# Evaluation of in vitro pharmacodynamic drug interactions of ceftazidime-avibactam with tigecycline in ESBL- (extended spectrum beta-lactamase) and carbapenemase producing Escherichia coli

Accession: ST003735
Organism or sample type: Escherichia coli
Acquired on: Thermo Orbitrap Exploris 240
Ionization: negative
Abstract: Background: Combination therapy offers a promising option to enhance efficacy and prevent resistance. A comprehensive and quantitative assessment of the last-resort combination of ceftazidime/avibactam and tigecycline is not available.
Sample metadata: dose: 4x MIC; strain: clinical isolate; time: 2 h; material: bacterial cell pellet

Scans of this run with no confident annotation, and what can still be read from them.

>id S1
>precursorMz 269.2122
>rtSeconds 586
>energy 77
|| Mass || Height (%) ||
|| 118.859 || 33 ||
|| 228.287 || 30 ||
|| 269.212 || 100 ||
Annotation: Tentative composition C16H29O3-. This scan alone may not settle the call.

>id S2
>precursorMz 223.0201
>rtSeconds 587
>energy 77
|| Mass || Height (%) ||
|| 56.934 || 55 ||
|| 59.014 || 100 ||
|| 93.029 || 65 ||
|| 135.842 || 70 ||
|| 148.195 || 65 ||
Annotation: Likely salt cluster ion: C6H9O6Na2-. This scan alone may not settle the call. Confidence 0.95.

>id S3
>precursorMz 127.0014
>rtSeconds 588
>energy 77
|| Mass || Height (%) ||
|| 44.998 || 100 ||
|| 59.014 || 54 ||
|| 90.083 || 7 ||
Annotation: Likely salt cluster ion: C3H4O4Na-. This scan alone may not settle the call. Confidence 0.95.

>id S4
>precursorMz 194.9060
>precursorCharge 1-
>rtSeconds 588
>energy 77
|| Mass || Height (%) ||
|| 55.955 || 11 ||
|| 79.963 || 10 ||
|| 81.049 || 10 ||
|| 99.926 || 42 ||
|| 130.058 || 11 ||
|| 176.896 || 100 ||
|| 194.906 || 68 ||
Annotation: Likely inorganic or metal-containing ion. Confidence 0.80.

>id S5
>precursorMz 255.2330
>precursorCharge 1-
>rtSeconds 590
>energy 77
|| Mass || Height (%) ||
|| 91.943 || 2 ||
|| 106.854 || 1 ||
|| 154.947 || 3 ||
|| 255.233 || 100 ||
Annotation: Ion formula C16H31O2-; adduct and structure open. May be an in-source fragment.

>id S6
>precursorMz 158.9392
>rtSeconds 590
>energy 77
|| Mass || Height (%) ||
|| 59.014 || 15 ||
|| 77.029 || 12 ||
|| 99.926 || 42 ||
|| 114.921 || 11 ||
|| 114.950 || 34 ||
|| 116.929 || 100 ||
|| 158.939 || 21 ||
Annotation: Likely inorganic or metal-containing ion. Confidence 0.80.

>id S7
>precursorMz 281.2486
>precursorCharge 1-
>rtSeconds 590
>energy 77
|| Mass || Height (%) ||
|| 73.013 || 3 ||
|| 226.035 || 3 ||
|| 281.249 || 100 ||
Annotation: Ion formula C18H33O2-; adduct and structure open. This scan alone may not settle the call.

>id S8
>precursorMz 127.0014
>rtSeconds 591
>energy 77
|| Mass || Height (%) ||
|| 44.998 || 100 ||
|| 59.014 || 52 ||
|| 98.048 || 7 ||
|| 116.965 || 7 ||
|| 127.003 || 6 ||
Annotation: Likely salt cluster ion: C3H4O4Na-. Confidence 0.97.
